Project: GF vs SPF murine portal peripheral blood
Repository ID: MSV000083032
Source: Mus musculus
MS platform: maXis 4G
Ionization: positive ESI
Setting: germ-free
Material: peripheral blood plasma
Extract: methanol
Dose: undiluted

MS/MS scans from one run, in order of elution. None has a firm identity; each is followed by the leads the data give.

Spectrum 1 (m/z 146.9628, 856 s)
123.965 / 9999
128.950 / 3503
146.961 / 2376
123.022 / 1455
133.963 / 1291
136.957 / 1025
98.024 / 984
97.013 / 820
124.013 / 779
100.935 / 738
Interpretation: Reads as inorganic or metal-containing ion. (p = 0.80)

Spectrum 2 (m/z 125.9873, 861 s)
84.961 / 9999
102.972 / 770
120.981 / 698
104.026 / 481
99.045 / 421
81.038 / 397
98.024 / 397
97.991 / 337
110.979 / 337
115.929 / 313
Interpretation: Probably not a sample metabolite as such: calcium adduct ion, CaC3H4NO2+. (p = 0.65)

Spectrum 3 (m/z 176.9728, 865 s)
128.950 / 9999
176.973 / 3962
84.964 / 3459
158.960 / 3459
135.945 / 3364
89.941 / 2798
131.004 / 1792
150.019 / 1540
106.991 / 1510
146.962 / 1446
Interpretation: Reads as inorganic or metal-containing ion. (p = 0.65)

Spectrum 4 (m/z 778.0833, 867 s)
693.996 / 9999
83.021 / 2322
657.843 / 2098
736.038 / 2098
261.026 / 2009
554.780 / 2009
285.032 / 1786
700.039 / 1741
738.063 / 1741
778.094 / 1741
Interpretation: Precursor loses C3H6 to 736.038, C6H6 to 700.039.

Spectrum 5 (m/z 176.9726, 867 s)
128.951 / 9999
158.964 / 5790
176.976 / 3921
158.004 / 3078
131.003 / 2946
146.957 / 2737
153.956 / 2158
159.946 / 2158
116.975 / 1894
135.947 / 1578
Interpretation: Reads as inorganic or metal-containing ion. (p = 0.65)

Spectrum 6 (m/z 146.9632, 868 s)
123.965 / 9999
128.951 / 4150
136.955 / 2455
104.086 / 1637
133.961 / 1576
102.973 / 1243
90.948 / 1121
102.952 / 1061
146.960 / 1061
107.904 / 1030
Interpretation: Reads as inorganic or metal-containing ion. (p = 0.80)

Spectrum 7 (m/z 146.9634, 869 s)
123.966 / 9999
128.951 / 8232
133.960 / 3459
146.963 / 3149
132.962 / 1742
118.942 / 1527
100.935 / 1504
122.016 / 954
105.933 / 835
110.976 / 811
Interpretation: Reads as inorganic or metal-containing ion. (p = 0.80)

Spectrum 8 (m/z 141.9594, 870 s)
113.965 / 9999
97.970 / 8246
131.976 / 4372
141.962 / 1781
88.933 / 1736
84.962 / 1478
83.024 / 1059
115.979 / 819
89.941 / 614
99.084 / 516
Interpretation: Reads as inorganic or metal-containing ion. (p = 0.80)

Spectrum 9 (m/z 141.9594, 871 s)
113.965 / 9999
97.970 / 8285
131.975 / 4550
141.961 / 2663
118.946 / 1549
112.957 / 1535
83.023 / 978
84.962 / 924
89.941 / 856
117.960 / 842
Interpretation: Reads as inorganic or metal-containing ion. (p = 0.80)

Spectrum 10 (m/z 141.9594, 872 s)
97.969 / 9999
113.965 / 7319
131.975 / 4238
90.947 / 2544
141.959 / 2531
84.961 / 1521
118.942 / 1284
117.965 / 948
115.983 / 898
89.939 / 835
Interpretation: Reads as inorganic or metal-containing ion. (p = 0.80)

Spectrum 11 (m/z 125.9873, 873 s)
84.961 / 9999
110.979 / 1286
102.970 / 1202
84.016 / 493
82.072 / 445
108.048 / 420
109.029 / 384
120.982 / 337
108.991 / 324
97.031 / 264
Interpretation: Probably not a sample metabolite as such: calcium adduct ion, CaC3H4NO2+. (p = 0.65)

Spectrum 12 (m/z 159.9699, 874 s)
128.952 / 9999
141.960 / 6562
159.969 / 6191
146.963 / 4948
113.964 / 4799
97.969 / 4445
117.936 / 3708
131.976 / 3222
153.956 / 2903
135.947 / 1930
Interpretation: Reads as inorganic or metal-containing ion. (p = 0.80)

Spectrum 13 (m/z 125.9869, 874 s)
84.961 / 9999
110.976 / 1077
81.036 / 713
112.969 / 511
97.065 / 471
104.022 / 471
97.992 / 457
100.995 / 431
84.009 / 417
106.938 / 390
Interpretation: Reads as inorganic or metal-containing ion. (p = 0.80)

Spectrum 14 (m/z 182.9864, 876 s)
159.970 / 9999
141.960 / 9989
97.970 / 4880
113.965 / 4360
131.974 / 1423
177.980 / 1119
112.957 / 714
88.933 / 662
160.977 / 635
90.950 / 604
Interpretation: Reads as inorganic or metal-containing ion. (p = 0.80)

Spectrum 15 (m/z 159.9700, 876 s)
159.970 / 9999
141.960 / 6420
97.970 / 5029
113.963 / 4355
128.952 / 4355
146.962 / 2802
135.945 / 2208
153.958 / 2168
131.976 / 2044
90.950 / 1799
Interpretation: Reads as inorganic or metal-containing ion. (p = 0.80)
